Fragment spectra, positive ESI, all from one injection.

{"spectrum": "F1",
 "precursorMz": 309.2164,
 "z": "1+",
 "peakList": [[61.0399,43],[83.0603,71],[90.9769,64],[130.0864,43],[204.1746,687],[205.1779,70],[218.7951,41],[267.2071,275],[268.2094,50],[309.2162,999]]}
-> Neutral losses: C2H2O to 267.2071. Fragments with one fitting formula: 130.0864 C6H12NO2+, 83.0603 C4H7N2+. Candidate ion formulas, none certain: C17H29N2O3+ 0.46. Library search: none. Eluted at 4.5 min.

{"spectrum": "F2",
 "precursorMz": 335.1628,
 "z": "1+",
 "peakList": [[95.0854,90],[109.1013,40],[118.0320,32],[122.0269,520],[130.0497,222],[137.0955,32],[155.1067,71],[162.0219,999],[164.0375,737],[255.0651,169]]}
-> Candidate ion formulas, none certain: C14H27N2O5S+ 0.71. The first would be C14H26N2O5S as [M+H]+. If C14H27N2O5S+: main product ions: 164.0375 C5H10NO3S+, 162.0219 C5H8NO3S+, 155.1067 C9H15O2+, 130.0497 C5H8NO3+, 122.0269 C3H8NO2S+, 95.0854 C7H11+. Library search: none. Eluted at 3.5 min.

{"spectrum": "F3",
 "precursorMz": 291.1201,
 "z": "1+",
 "peakList": [[61.0399,24],[69.0590,20],[69.0696,20,"C5H9+"],[83.0606,36],[120.9873,26],[220.2422,21],[235.8238,22],[249.1065,101],[251.1252,219],[291.1199,999,"C14H20NaO5+ (precursor)"]]}
-> Ion C14H20NaO5+, likely [M+Na]+ of C14H20O5; structure open. Another ion of the same compound would help confirm this. (p = 0.88). Eluted at 3.4 min.

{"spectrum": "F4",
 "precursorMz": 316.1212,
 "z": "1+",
 "peakList": [[122.0268,267,"C3H8NO2S+"],[135.0805,110,"C9H11O+"],[149.0344,48],[153.0909,92,"C9H13O2+"],[164.0377,118,"C5H10NO3S+"],[184.9901,373,"C7H5O4S+"],[214.0173,122,"C8H8NO4S+"],[256.0636,999,"C11H14NO4S+"],[257.0660,164],[274.1101,45,"C12H20NO4S+"]]}
-> Best ion formula, uncertain: C14H22NO5S+. A better scan would help confirm this. (p = 0.83). Eluted at 3.2 min.

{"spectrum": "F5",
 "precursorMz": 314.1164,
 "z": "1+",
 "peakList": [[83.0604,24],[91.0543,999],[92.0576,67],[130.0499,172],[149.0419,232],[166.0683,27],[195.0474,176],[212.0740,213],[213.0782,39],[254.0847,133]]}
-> Candidate ion formulas, none certain: C13H20N3O4S+ 0.69. The first would be C13H19N3O4S as [M+H]+. If C13H20N3O4S+: main product ions: 254.0847 C12H16NO3S+, 212.0740 C10H14NO2S+, 195.0474 C10H11O2S+, 149.0419 C9H9S+, 130.0499 C5H8NO3+, 91.0543 C7H7+. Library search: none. Eluted at 2.9 min.

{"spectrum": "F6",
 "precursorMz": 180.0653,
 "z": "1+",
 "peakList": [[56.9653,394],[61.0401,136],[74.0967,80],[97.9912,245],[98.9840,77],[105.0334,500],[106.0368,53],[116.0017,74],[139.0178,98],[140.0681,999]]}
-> Composition C9H10NO3+; not identified further. Some main peaks are unassigned, so the spectrum may be mixed. Eluted at 3.4 min.

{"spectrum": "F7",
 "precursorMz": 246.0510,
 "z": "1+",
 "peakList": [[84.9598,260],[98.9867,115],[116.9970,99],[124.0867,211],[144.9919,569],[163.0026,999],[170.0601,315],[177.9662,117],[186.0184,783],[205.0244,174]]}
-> Formula: undetermined. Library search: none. Eluted at 3.0 min.

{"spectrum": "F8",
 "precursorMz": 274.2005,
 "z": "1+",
 "peakList": [[57.0704,59,"C4H9+"],[61.0400,49],[69.0703,42,"C5H9+"],[74.0601,49,"C3H8NO+"],[83.0216,41],[102.0549,999,"C4H8NO2+"],[162.0763,451,"C6H12NO4+"],[163.0787,44],[234.1464,374],[274.2011,214,"C14H28NO4+ (precursor)"]]}
-> Ion C14H28NO4+, likely [M+H]+ of C14H27NO4; structure open. (p = 0.87). Eluted at 3.5 min.
Chance of each structure for C14H27NO4 [M+H]+: CCCCCC(CC)NC(CCCC(=O)O)C(=O)O, p=7%; 3-[2-carboxyethyl(octan-3-yl)amino]propanoic acid, CCCCCC(CC)N(CCC(=O)O)CCC(=O)O, p=7%; other, p=86%

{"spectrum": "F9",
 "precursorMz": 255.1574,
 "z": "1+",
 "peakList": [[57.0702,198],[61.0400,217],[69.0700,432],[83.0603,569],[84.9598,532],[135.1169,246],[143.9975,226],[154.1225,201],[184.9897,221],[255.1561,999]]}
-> Fragments with one fitting formula: 135.1169 C10H15+, 83.0603 C4H7N2+, 69.0700 C5H9+, 57.0702 C4H9+. Formula: undetermined. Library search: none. Eluted at 3.2 min.

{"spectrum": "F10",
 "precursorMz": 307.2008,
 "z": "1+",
 "peakList": [[61.0401,99],[122.0962,303,"C8H12N+"],[126.0908,44,"C7H12NO+"],[164.1071,126,"C10H14NO+"],[180.1021,45,"C10H14NO2+"],[182.1174,999,"C10H16NO2+"],[183.1207,107],[247.1810,161,"C15H23N2O+"],[307.2001,189,"C17H27N2O3+ (precursor)"]]}
-> Best ion formula, uncertain: C17H27N2O3+. (p = 0.51). Eluted at 3.5 min.

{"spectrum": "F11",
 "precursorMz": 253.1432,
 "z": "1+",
 "peakList": [[83.0218,192],[84.9599,173],[125.9860,96],[137.0597,999,"C8H9O2+"],[138.0626,55],[143.9969,95],[167.0133,176],[213.1464,33],[217.1220,44,"C14H17O2+"],[235.1325,90,"C14H19O3+"]]}
-> Best ion formula, uncertain: C14H21O4+. (p = 0.76). Eluted at 3.4 min.
Chance of each structure for C14H20O4 [M+H]+: ethyl 2-[(3-hydroxy-4-methoxyphenyl)methyl]butanoate, CCOC(=O)C(CC)Cc1ccc(OC)c(O)c1, p=7%; COc1cc(CCCCCCC(=O)O)ccc1O (in silico), p=4%; other, p=89%

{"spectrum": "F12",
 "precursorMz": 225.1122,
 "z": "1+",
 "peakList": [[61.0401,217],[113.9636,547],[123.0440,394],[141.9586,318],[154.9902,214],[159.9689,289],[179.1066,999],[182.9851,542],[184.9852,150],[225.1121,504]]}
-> Ion C12H17O4+, likely [M+H]+ of C12H16O4; structure open. Some main peaks are unassigned, so the spectrum may be mixed. Eluted at 3.8 min.

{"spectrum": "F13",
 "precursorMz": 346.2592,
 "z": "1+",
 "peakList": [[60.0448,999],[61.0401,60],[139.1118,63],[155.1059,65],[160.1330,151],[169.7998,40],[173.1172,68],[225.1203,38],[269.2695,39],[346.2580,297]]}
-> Candidate ion formulas, none certain: C18H36NO5+ 0.79. If C18H36NO5+: peaks explained: 173.1172 C9H17O3+, 160.1330 C8H18NO2+, 155.1059 C9H15O2+, 139.1118 C9H15O+, 60.0448 C2H6NO+. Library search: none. Eluted at 3.2 min.

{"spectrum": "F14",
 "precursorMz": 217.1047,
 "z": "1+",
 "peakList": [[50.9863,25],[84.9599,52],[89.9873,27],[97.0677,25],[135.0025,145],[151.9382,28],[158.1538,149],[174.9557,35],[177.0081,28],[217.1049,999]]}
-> Likely inorganic or metal-containing ion. A better scan would help confirm this. (p = 0.78). Eluted at 4.5 min.

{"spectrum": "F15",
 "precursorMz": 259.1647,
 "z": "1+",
 "peakList": [[54.0747,63],[61.9787,50],[69.0702,723,"C5H9+"],[83.0604,252,"C4H7N2+"],[90.9764,72],[97.1012,55,"C7H13+"],[111.1167,999,"C8H15+"],[116.9341,63],[139.1116,522,"C9H15O+"],[171.1376,834,"C10H19O2+"]]}
-> Best ion formula, uncertain: C12H23N2O4+. (p = 0.53). Eluted at 4.3 min.

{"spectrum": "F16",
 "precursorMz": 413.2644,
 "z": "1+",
 "peakList": [[142.0863,347,"C7H12NO2+"],[143.0892,22],[144.0654,21],[241.1181,76,"C11H17N2O4+"],[254.2113,999,"C15H28NO2+"],[255.2147,185],[413.2646,423,"C21H37N2O6+ (precursor)"]]}
-> Best ion formula, uncertain: C21H37N2O6+. Another ion of the same compound would help confirm this. (p = 0.55). Eluted at 3.4 min.

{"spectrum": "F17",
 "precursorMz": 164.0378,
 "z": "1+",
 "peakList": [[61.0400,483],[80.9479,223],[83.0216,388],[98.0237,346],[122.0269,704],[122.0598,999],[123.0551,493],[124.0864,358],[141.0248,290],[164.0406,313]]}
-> Ion C5H10NO3S+, likely [M+H]+ of C5H9NO3S; structure open. Some main peaks are unassigned, so the spectrum may be mixed. Eluted at 3.0 min.

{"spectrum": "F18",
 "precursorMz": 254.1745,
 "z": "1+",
 "peakList": [[79.0543,138,"C6H7+"],[93.0698,167,"C7H9+"],[125.0597,167,"C7H9O2+"],[133.1009,92,"C10H13+"],[135.1166,999,"C10H15+"],[136.1199,124],[139.0752,89,"C8H11O2+"],[177.1275,137,"C12H17O+"],[195.1377,287,"C12H19O2+"],[254.1749,116,"C14H24NO3+ (precursor)"]]}
-> Ion C14H24NO3+, likely [M+NH4]+ of C14H20O3; structure open. (p = 0.89). Eluted at 3.2 min.

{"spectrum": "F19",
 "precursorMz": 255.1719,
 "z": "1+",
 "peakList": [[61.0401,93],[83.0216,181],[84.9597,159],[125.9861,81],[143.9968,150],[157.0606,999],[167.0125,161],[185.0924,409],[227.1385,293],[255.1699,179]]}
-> Fragments with one fitting formula: 157.0606 C6H9N2O3+. Formula: undetermined. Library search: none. Eluted at 3.7 min.

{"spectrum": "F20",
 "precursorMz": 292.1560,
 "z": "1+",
 "peakList": [[69.0702,943,"C5H9+"],[111.1168,265,"C8H15+"],[122.0269,764,"C3H8NO2S+"],[130.0496,999,"C5H8NO3+"],[162.0219,155,"C5H8NO3S+"],[164.0374,799,"C5H10NO3S+"],[187.0781,120,"C9H15O2S+"],[204.1057,349,"C9H18NO2S+"],[232.0999,271,"C10H18NO3S+"],[251.1240,120]]}
-> Ion C13H26NO4S+, likely [M+H]+ of C13H25NO4S; structure open. Class: Carboxylic acids and derivatives. (p = 0.85). Eluted at 3.1 min.
Chance of each structure for C13H25NO4S [M+H]+: CCCCCCCC(O)SCC(NC(C)=O)C(=O)O (in silico), p=9%; CCCCCC(CCO)SCC(NC(C)=O)C(=O)O (in silico), p=3%; other, p=88%

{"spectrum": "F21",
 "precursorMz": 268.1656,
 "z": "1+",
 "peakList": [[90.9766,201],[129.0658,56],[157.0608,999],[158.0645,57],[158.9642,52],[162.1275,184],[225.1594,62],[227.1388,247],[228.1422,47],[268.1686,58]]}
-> Fragments with one fitting formula: 162.1275 C11H16N+, 157.0608 C6H9N2O3+, 129.0658 C5H9N2O2+. Candidate ion formulas, none certain: C13H22N3O3+ 0.43. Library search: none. Eluted at 3.3 min.

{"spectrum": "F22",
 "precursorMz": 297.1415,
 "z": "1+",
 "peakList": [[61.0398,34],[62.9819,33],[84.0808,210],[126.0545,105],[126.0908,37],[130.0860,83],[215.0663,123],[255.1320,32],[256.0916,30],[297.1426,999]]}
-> Neutral losses: C2H2O to 255.1320. Fragments with one fitting formula: 130.0860 C6H12NO2+, 84.0808 C5H10N+. Often a marker: 84.0808 (lysine or pipecolate immonium); isomers are possible. Formula: undetermined. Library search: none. Eluted at 3.3 min.

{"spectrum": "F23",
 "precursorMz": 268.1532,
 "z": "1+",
 "peakList": [[71.0857,276,"C5H11+"],[90.9765,203],[99.0804,170,"C6H11O+"],[124.0754,189,"C7H10NO+"],[157.0612,213],[163.0026,184],[186.0178,224],[228.2315,154],[250.1431,999,"C14H20NO3+"],[251.1473,191]]}
-> Best ion formula, uncertain: C14H22NO4+. A better scan would help confirm this. (p = 0.79). Eluted at 3.7 min.

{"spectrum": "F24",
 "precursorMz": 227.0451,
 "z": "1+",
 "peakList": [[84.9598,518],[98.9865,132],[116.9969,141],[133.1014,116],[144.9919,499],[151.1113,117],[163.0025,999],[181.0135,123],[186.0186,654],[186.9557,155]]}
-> Formula: undetermined. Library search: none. Eluted at 2.9 min.

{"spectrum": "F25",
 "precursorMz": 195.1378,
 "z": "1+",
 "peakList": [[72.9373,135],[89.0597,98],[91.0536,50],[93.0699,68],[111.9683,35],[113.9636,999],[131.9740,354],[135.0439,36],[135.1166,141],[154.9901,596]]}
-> Ion C12H19O2+, likely [M+H]+ of C12H18O2; structure open. Some main peaks are unassigned, so the spectrum may be mixed. Eluted at 3.2 min.

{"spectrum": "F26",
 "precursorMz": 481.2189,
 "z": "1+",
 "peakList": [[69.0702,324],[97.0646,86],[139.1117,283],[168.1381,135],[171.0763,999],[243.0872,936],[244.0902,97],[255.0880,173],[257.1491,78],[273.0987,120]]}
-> Fragments with one fitting formula: 171.0763 C7H11N2O3+, 168.1381 C10H18NO+, 139.1117 C9H15O+, 97.0646 C6H9O+, 69.0702 C5H9+. Candidate ion formulas, none certain: C24H29N6O5+ 0.11. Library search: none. Eluted at 4.0 min.

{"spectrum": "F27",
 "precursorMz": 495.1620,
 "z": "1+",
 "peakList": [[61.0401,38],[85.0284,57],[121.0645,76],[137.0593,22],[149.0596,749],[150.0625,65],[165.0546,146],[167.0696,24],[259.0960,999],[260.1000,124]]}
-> Fragments with one fitting formula: 121.0645 C8H9O+, 85.0284 C4H5O2+. Candidate ion formulas, none certain: C22H27N2O11+ 0.16. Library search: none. Eluted at 3.1 min.

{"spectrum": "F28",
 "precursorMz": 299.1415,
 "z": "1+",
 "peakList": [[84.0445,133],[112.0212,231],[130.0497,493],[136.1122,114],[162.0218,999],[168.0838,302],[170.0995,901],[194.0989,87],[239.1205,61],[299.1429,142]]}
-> Best ion formula, uncertain: C14H21N2O5+. The selected precursor is its M+2 isotope peak. Eluted at 3.6 min.

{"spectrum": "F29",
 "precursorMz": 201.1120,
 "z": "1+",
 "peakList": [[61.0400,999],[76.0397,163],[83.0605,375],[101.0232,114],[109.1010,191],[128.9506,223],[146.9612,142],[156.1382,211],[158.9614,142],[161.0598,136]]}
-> Best ion formula, uncertain: C10H17O4+. The call may need more than this one scan. Some main peaks are unassigned, so the spectrum may be mixed. Eluted at 3.0 min.

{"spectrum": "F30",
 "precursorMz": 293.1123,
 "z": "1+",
 "peakList": [[70.0654,459,"C4H8N+"],[114.0550,845,"C5H8NO2+"],[116.0706,924,"C5H10NO2+"],[117.0740,52],[120.0444,999,"C7H6NO+"],[146.0235,751],[152.0705,430,"C8H10NO2+"],[178.0499,259,"C9H8NO3+"],[215.0807,53,"C12H11N2O2+"],[261.0868,506,"C13H13N2O4+"]]}
-> Ion C14H17N2O5+, likely [M+H]+ of C14H16N2O5; structure open. (p = 0.88). Eluted at 3.5 min.

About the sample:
Source: Rattus norvegicus
Acquired on: Q Exactive
Preparation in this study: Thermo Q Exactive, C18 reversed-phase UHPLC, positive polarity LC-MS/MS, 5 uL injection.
This injection: method: C18 RP-UHPLC, Q Exactive, positive mode; material: urine
MassIVE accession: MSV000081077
